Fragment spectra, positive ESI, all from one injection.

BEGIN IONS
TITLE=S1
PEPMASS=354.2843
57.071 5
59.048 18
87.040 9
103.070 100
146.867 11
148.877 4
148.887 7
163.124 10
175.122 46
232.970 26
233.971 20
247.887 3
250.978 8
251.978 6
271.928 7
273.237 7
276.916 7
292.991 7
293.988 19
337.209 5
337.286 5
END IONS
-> Ion formula probably C17H40NO6+. This spectrum alone may not be enough to confirm it. Observed at 17 s.

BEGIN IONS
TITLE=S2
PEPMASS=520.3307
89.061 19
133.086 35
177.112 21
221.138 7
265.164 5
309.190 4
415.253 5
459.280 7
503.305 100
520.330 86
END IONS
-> Likely undecaethylene glycol, OCCOCCOCCOCCOCCOCCOCCOCCOCCOCCOCCO (C22H46O12, [M+NH4]+). (p = 0.85). Observed at 22 s.
Chance of each structure for C22H46O12 [M+NH4]+: undecaethylene glycol, OCCOCCOCCOCCOCCOCCOCCOCCOCCOCCOCCO (0.85); none of these (0.15)
Assigned peaks: 133.086 C6H13O3+; 177.112 C8H17O4+; 221.138 C10H21O5+; 265.164 C12H25O6+; 415.253 C18H39O10+; 459.280 C20H43O11+; 503.305 C22H47O12+; 520.330 C22H50NO12+ precursor

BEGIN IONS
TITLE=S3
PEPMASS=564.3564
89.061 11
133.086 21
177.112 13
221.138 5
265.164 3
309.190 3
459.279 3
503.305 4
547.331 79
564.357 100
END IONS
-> Likely dodecaethylene glycol, OCCOCCOCCOCCOCCOCCOCCOCCOCCOCCOCCOCCO (C24H50O13, [M+NH4]+). (p = 0.80). Observed at 22 s.
Chance of each structure for C24H50O13 [M+NH4]+: dodecaethylene glycol, OCCOCCOCCOCCOCCOCCOCCOCCOCCOCCOCCOCCO (0.80); none of these (0.20)
Assigned peaks: 89.061 C4H9O2+; 133.086 C6H13O3+; 177.112 C8H17O4+; 221.138 C10H21O5+; 265.164 C12H25O6+; 503.305 C22H47O12+; 547.331 C24H51O13+; 564.357 C24H54NO13+ precursor

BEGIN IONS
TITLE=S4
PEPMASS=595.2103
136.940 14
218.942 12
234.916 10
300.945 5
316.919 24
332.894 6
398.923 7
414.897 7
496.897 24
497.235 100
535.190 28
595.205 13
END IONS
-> Neutral losses: C2H4O2 to 535.190, H3PO4 to 497.235. Observed at 27 s.

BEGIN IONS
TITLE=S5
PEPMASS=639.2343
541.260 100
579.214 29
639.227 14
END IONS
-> Neutral losses: C2H4O2 to 579.214, H3PO4 to 541.260. Observed at 27 s.

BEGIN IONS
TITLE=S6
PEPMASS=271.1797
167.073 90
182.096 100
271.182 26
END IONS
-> Likely Doxylamine, CN(C)CCOC(C)(c1ccccc1)c1ccccn1 (C17H22N2O, [M+H]+). (p = 0.85). Observed at 34 s.
Chance of each structure for C17H22N2O [M+H]+: Doxylamine, CN(C)CCOC(C)(c1ccccc1)c1ccccn1 (0.85); none of these (0.15)
Assigned peaks: 167.073 C12H9N+•; 182.096 C13H12N+; 271.182 C17H23N2O+ precursor

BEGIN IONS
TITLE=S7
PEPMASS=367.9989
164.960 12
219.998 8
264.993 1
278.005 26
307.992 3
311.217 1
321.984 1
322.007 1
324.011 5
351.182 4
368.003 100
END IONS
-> Candidate ion formulas, none certain: C13H10N3O6S2+ (82% of fragment height). Neutral losses: CO2 to 324.011. Observed at 34 s.

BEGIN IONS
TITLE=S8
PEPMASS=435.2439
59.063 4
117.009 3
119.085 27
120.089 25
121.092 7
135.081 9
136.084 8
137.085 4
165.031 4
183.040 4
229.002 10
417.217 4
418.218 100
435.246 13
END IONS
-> Neutral losses: NH3 to 418.218. Fragments with one fitting formula: 119.085 C9H11+. Observed at 39 s.

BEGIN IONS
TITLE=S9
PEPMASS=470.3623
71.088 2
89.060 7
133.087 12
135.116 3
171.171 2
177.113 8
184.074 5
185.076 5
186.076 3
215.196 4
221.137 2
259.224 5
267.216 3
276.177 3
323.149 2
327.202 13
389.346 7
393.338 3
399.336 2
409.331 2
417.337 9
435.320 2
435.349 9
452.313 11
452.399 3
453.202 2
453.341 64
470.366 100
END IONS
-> Fragments with one fitting formula: 133.087 C6H13O3+, 89.060 C4H9O2+. Commonly read as 133.087 (polyethylene glycol unit), though other structures fit. Observed at 60 s.

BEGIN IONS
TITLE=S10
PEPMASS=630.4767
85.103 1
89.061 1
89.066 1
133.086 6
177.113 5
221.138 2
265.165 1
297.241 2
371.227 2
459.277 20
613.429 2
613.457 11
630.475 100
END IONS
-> Ion formula probably C31H68NO11+. This scan alone may not settle the call. Observed at 78 s.

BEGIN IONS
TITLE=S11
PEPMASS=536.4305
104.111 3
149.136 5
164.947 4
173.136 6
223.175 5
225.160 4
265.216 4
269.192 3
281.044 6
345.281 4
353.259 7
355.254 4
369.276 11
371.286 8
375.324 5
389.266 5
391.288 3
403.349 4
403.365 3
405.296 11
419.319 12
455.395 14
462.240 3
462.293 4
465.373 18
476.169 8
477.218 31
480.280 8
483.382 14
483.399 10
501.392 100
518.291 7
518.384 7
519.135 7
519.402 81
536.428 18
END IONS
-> Ion formula probably C32H58NO5+. (p = 0.72). Observed at 96 s.
Assigned peaks: 345.281 C23H37O2+; 375.324 C25H43O2+; 465.373 C32H49O2+; 483.382 C32H51O3+; 501.392 C32H53O4+; 519.402 C32H55O5+; 536.428 C32H58NO5+ precursor

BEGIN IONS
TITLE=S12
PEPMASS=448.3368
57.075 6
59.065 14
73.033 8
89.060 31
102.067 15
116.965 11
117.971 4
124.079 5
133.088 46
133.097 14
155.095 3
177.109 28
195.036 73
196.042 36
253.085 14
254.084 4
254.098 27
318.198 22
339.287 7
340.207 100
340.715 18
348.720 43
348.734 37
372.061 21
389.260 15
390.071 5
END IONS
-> Fragments with one fitting formula: 133.097 C5H13N2O2+, 89.060 C4H9O2+. Commonly read as 89.060 (polyethylene glycol unit), though other structures fit. Observed at 107 s.

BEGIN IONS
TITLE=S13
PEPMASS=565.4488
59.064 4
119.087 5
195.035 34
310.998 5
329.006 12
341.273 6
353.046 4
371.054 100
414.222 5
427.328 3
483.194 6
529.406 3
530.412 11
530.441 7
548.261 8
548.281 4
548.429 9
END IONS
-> Neutral losses: H2O + NH3 to 530.412. Fragments with one fitting formula: 119.087 C9H11+. Observed at 121 s.

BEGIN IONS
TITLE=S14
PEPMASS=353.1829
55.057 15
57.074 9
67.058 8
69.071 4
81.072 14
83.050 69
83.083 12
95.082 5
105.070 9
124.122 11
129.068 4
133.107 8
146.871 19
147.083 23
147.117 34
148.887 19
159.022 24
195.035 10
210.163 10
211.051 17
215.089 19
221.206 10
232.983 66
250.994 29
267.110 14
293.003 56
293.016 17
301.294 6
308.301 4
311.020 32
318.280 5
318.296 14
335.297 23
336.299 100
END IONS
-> Fragments with one fitting formula: 147.117 C11H15+, 105.070 C8H9+, 83.050 C5H7O+. Observed at 127 s.

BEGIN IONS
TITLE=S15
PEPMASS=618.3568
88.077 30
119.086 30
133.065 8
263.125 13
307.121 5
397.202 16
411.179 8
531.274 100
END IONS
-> Fragments with one fitting formula: 119.086 C9H11+, 88.077 C4H10NO+. Observed at 134 s.

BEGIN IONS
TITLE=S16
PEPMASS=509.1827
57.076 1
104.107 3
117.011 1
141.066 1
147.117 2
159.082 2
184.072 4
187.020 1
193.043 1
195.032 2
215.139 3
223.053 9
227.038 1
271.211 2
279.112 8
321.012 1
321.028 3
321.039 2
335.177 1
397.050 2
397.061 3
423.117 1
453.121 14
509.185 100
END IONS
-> Neutral losses: C4H8 to 453.121. Fragments with one fitting formula: 147.117 C11H15+, 141.066 C6H9N2O2+, 104.107 C5H14NO+. Commonly read as 104.107 (choline), though other structures fit. Observed at 135 s.

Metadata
Sample origin: Homo sapiens
Method: positive mode QTOF
Clinical group: bipolar disorder (type I)
Material: fasted plasma
Dataset: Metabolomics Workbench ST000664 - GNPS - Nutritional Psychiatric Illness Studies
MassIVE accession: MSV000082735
